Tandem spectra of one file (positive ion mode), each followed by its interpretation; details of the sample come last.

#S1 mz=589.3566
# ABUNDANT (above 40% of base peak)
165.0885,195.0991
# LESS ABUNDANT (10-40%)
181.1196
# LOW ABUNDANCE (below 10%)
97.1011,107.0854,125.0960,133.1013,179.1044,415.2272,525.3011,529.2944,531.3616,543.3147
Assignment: Fragments with one fitting formula: 107.0854 C8H11+. Formula: undetermined. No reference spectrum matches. Retention time: 4.9 min.

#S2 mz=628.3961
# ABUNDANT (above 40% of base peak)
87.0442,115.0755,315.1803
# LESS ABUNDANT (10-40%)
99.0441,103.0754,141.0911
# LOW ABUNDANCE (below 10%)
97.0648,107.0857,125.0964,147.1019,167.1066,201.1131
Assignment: Fragments with one fitting formula: 141.0911 C8H13O2+, 115.0755 C6H11O2+, 103.0754 C5H11O2+, 99.0441 C5H7O2+, 97.0648 C6H9O+, 87.0442 C4H7O2+. Formula candidates: C35H54N3O7+ (score 0.27, explains 100%). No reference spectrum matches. Retention time: 4.9 min.

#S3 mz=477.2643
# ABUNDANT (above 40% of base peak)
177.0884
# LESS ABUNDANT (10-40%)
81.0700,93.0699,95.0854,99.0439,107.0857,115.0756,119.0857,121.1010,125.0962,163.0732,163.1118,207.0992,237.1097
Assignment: Fragments with one fitting formula: 163.1118 C11H15O+, 119.0857 C9H11+, 115.0756 C6H11O2+, 107.0857 C8H11+, 99.0439 C5H7O2+, 95.0854 C7H11+, 93.0699 C7H9+, 81.0700 C6H9+. Formula: undetermined. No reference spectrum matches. Retention time: 4.9 min.

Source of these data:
Study organism: Homo sapiens
Instrument: Q Exactive
Extract: ethanol
Material: surface swab
Setting: house
Title: Homechem LCMS data
Tags: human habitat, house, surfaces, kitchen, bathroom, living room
